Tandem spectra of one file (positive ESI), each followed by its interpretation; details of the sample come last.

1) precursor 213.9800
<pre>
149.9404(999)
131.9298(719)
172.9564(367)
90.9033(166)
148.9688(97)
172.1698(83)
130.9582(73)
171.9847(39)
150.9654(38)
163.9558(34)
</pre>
Reads as inorganic or metal-containing ion. Retention time: 370 s.

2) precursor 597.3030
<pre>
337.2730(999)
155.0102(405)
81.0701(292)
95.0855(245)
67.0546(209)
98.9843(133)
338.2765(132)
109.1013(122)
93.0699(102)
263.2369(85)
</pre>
A weak lead: LPI 18:2, C27H49O12P, [M+H]+. Retention time: 353 s.
Peak assignments: 337.2730: C21H37O3+; 263.2369: C18H31O+; 155.0102: C3H8O5P+; 109.1013: C8H13+; 98.9843: H4O4P+; 95.0855: C7H11+; 93.0699: C7H9+; 81.0701: C6H9+; 67.0546: C5H7+

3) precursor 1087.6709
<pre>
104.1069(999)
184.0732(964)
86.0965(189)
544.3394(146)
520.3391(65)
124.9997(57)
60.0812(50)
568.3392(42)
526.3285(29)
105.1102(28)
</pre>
Ion formula probably C56H101N2O14P2+. Retention time: 364 s.
Peak assignments: 184.0732: C5H15NO4P+; 124.9997: C2H6O4P+; 104.1069: C5H14NO+; 86.0965: C5H12N+; 60.0812: C3H10N+

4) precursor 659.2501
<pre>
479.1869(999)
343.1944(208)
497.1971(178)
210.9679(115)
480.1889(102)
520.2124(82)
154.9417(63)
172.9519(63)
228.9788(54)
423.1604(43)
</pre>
Precursor loses C6H10O5 to 497.1971, C6H12O6 to 479.1869. No formula scored well. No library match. Retention time: 355 s.

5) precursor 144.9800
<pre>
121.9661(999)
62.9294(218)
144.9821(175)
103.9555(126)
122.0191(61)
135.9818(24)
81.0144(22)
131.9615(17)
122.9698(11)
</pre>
Reads as inorganic or metal-containing ion. A better scan would help confirm this. Retention time: 370 s.

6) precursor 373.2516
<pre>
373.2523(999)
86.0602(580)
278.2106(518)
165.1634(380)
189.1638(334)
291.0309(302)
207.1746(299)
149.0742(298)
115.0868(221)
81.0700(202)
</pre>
Ion formula probably C22H38KO2+. This ion alone may not settle the call. Retention time: 352 s.

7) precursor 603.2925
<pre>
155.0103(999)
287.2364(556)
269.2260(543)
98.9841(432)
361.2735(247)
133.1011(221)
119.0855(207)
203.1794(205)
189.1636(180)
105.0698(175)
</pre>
Ion formula probably C29H48O11P+. Retention time: 354 s.
Peak assignments: 361.2735: C23H37O3+; 287.2364: C20H31O+; 269.2260: C20H29+; 203.1794: C15H23+; 189.1636: C14H21+; 155.0103: C3H8O5P+; 133.1011: C10H13+; 119.0855: C9H11+; 105.0698: C8H9+; 98.9841: H4O4P+

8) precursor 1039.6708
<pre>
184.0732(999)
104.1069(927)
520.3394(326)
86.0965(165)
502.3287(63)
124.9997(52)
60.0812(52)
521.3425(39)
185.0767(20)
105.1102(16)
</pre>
Ion formula probably C52H101N2O14P2+. Class: Glycerophospholipids. Retention time: 363 s.
Peak assignments: 502.3287: C26H49NO6P+; 184.0732: C5H15NO4P+; 124.9997: C2H6O4P+; 104.1069: C5H14NO+; 86.0965: C5H12N+; 60.0812: C3H10N+

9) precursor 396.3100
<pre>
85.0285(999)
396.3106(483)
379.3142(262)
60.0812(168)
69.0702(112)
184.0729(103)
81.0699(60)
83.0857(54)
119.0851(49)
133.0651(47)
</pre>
Likely the lipid CAR 16:2 (C23H42NO4, [M]+). Retention time: 355 s.
Peak assignments: 396.3106: C23H42NO4+ (precursor); 184.0729: C9H12O4+•; 133.0651: C9H9O+; 119.0851: C9H11+; 85.0285: C4H5O2+; 83.0857: C6H11+; 81.0699: C6H9+; 69.0702: C5H9+; 60.0812: C3H10N+

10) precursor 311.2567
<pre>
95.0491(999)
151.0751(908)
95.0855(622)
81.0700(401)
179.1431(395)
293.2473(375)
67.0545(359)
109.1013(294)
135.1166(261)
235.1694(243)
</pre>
Precursor loses H2O to 293.2473. Low-mass fragments fit 135.1166 C10H15+, 109.1013 C8H13+, 95.0855 C7H11+, 95.0491 C6H7O+, 81.0700 C6H9+, 67.0545 C5H7+. No formula scored well. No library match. Retention time: 350 s.

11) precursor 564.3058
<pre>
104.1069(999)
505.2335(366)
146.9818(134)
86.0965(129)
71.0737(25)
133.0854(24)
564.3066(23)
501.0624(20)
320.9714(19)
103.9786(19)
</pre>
A weak lead: LPC 20:5, C28H48NO7P, [M+Na]+. Retention time: 347 s.
Peak assignments: 564.3066: C28H48NNaO7P+ (precursor); 505.2335: C25H39NaO7P+; 146.9818: C2H5NaO4P+; 104.1069: C5H14NO+; 86.0965: C5H12N+

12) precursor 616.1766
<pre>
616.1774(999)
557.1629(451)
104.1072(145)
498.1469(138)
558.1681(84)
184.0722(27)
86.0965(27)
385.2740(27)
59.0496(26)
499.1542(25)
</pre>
Low-mass fragments fit 104.1072 C5H14NO+, 86.0965 C5H12N+, 59.0496 C3H7O+. Often a marker: 104.1072 (choline); isomers are possible. No formula scored well. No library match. Retention time: 358 s.

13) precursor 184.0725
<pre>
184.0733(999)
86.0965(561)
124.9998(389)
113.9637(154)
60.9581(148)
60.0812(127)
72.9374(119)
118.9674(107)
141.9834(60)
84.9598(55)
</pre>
[M]+ of C5H15NO4P, probably Phosphocholine, C[N+](C)(C)CCOP(=O)([O-])O. Retention time: 368 s.
Peak assignments: 184.0733: C5H15NO4P+ (precursor); 124.9998: C2H6O4P+; 86.0965: C5H12N+; 60.0812: C3H10N+ protonated trimethylamine
Structure candidates for C5H14NO4P [M]+, most likely first: Phosphocholine, C[N+](C)(C)CCOP(=O)([O-])O 0.84; other 0.16

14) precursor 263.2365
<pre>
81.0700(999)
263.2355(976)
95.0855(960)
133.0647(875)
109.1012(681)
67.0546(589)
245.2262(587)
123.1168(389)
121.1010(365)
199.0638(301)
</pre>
C18H31O+; most likely C18H32O2 as [M+H-H2O]+. No structure assigned. Class: Fatty Acyls. Retention time: 355 s.
Peak assignments: 263.2355: C18H31O+ (precursor); 245.2262: C18H29+; 123.1168: C9H15+; 121.1010: C9H13+; 109.1012: C8H13+; 95.0855: C7H11+; 81.0700: C6H9+; 67.0546: C5H7+

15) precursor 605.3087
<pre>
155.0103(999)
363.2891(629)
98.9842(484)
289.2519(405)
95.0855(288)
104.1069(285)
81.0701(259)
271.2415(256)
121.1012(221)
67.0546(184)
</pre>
Ion formula probably C29H50O11P+. Retention time: 368 s.
Peak assignments: 363.2891: C23H39O3+; 289.2519: C20H33O+; 271.2415: C20H31+; 155.0103: C3H8O5P+; 121.1012: C9H13+; 98.9842: H4O4P+; 95.0855: C7H11+; 81.0701: C6H9+; 67.0546: C5H7+

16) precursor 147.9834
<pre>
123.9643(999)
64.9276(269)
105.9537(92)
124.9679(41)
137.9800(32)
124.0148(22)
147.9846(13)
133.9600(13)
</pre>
Reads as inorganic or metal-containing ion. Retention time: 370 s.

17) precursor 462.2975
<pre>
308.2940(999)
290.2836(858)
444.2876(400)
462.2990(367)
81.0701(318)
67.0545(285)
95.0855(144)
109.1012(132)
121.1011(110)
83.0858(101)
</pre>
Likely the lipid LPE O-18:3 (C23H44NO6P, [M+H]+). Retention time: 371 s.
Peak assignments: 462.2990: C23H45NO6P+ (precursor); 444.2876: C23H43NO5P+; 308.2940: C20H38NO+; 290.2836: C20H36N+; 121.1011: C9H13+; 109.1012: C8H13+; 95.0855: C7H11+; 83.0858: C6H11+; 81.0701: C6H9+; 67.0545: C5H7+

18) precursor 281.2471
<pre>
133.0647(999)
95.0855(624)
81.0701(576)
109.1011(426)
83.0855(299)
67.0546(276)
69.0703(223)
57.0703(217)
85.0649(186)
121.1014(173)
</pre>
The ion is C18H33O2+. Retention time: 345 s.
Peak assignments: 121.1014: C9H13+; 109.1011: C8H13+; 95.0855: C7H11+; 85.0649: C5H9O+; 83.0855: C6H11+; 81.0701: C6H9+; 69.0703: C5H9+; 67.0546: C5H7+; 57.0703: C4H9+

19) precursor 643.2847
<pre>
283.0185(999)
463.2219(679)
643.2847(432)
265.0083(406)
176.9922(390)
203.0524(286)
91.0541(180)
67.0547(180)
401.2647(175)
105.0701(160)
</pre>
A weak lead: LPI 20:4, C29H49O12P, [M+Na]+. Retention time: 354 s.
Peak assignments: 643.2847: C29H49NaO12P+ (precursor); 463.2219: C23H37NaO6P+; 283.0185: C6H13NaO9P+; 265.0083: C6H11NaO8P+; 203.0524: C6H12NaO6+; 176.9922: C3H7NaO5P+; 105.0701: C8H9+; 91.0541: C7H7+; 67.0547: C5H7+

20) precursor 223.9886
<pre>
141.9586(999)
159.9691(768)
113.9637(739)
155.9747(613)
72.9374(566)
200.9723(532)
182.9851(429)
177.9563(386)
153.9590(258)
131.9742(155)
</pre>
Reads as inorganic or metal-containing ion. Retention time: 371 s.

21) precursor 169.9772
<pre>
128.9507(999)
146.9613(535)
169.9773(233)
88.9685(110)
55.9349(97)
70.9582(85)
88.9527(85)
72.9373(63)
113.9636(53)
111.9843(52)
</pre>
Reads as inorganic or metal-containing ion. Retention time: 369 s.

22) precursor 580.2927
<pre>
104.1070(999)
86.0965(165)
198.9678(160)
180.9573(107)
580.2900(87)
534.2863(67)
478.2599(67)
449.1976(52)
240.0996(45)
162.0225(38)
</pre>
Low-mass fragments fit 104.1070 C5H14NO+, 86.0965 C5H12N+. Often a marker: 104.1070 (choline); isomers are possible. Tentative formulas, best first: C28H47NNaO8S+ 0.10. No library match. Retention time: 368 s.

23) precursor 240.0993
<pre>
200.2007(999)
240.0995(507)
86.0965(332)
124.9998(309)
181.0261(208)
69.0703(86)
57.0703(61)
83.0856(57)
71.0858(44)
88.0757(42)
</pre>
The ion is C8H19NO5P+. A better scan would help confirm this. Retention time: 357 s.

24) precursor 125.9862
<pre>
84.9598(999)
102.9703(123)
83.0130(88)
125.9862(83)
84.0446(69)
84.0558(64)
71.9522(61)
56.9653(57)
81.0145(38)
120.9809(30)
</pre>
Likely calcium adduct ion: CaC3H4NO2+. Retention time: 344 s.

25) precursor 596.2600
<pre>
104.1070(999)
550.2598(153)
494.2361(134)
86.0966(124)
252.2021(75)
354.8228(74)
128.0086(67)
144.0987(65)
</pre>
Low-mass fragments fit 104.1070 C5H14NO+, 86.0966 C5H12N+. Often a marker: 104.1070 (choline); isomers are possible. No formula scored well. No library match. Retention time: 369 s.

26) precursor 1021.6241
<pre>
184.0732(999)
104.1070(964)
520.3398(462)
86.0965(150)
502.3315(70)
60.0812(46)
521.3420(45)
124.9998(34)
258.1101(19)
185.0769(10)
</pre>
Low-mass fragments fit 104.1070 C5H14NO+, 86.0965 C5H12N+. Often a marker: 104.1070 (choline); isomers are possible. No formula scored well. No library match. Retention time: 363 s.

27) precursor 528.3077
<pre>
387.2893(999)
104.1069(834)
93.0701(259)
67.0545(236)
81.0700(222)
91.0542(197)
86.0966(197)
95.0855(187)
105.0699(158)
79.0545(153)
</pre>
Ion formula probably C27H47NO7P+. Retention time: 366 s.
Peak assignments: 387.2893: C25H39O3+; 105.0699: C8H9+; 104.1069: C5H14NO+; 95.0855: C7H11+; 93.0701: C7H9+; 91.0542: C7H7+; 86.0966: C5H12N+; 81.0700: C6H9+; 79.0545: C6H7+; 67.0545: C5H7+

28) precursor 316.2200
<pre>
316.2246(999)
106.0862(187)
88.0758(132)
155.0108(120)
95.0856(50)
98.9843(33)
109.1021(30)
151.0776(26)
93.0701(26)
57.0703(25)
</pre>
Low-mass fragments fit 106.0862 C4H12NO2+, 95.0856 C7H11+, 93.0701 C7H9+, 88.0758 C4H10NO+, 57.0703 C4H9+. No formula scored well. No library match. Retention time: 356 s.

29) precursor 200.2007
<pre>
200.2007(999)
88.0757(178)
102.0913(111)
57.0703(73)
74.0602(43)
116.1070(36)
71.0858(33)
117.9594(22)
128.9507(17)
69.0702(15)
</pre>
Likely Dodecanamide, CCCCCCCCCCCC(N)=O or a close isomer (C12H25NO, [M+H]+). Class: Fatty Acyls. Retention time: 358 s.
Peak assignments: 200.2007: C12H26NO+ (precursor); 116.1070: C6H14NO+; 102.0913: C5H12NO+; 88.0757: C4H10NO+; 74.0602: C3H8NO+; 71.0858: C5H11+; 69.0702: C5H9+; 57.0703: C4H9+
Structure candidates for C12H25NO [M+H]+, most likely first: Dodecanamide, CCCCCCCCCCCC(N)=O 0.76; other 0.24

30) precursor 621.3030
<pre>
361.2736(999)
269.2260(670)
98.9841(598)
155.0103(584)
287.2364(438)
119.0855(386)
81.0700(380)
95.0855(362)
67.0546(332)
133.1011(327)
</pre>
A weak lead: LPI 20:4, C29H49O12P, [M+H]+. Retention time: 354 s.
Peak assignments: 361.2736: C23H37O3+; 287.2364: C20H31O+; 269.2260: C20H29+; 155.0103: C3H8O5P+; 133.1011: C10H13+; 119.0855: C9H11+; 98.9841: H4O4P+; 95.0855: C7H11+; 81.0700: C6H9+; 67.0546: C5H7+

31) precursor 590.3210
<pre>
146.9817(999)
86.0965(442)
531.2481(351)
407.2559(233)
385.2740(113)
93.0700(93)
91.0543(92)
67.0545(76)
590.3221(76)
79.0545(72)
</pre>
A weak lead: LPC 22:6, C30H50NO7P, [M+Na]+. Retention time: 359 s.
Peak assignments: 590.3221: C30H50NNaO7P+ (precursor); 531.2481: C27H41NaO7P+; 385.2740: C25H37O3+; 146.9817: C2H5NaO4P+; 93.0700: C7H9+; 91.0543: C7H7+; 86.0965: C5H12N+; 79.0545: C6H7+; 67.0545: C5H7+

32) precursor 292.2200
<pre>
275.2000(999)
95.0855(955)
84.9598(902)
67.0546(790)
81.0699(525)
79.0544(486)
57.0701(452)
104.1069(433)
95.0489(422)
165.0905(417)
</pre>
Low-mass fragments fit 81.0699 C6H9+, 79.0544 C6H7+, 67.0546 C5H7+, 57.0701 C4H9+. No formula scored well. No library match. Retention time: 345 s.

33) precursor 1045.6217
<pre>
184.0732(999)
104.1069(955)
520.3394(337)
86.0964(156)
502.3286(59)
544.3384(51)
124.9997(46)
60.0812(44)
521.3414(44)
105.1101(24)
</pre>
Low-mass fragments fit 104.1069 C5H14NO+, 86.0964 C5H12N+. Often a marker: 104.1069 (choline); isomers are possible. No formula scored well. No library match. Retention time: 362 s.

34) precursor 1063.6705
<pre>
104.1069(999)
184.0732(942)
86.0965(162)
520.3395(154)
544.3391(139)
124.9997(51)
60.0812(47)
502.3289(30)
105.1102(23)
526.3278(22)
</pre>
Low-mass fragments fit 104.1069 C5H14NO+, 86.0965 C5H12N+. Often a marker: 104.1069 (choline); isomers are possible. No formula scored well. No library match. Retention time: 364 s.

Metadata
Sample origin: Mus musculus
Mass spectrometer: Q Exactive
Preparation in this study: Serum extracted with methanol-water (4:1), with sulfonamide internal standards; reverse-phase C18 LC, Q Exactive, positive electrospray.
Study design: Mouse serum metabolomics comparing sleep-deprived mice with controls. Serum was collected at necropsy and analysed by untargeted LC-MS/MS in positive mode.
Extract: methanol-water (4:1)
Strain: C57BL/6N
Health: healthy
Material: serum
Treatment: control (no sleep deprivation)
Method: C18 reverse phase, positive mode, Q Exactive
Dataset: ONR Primary - plasma
Keywords: sleep, GNPS, plasma, metabolomics
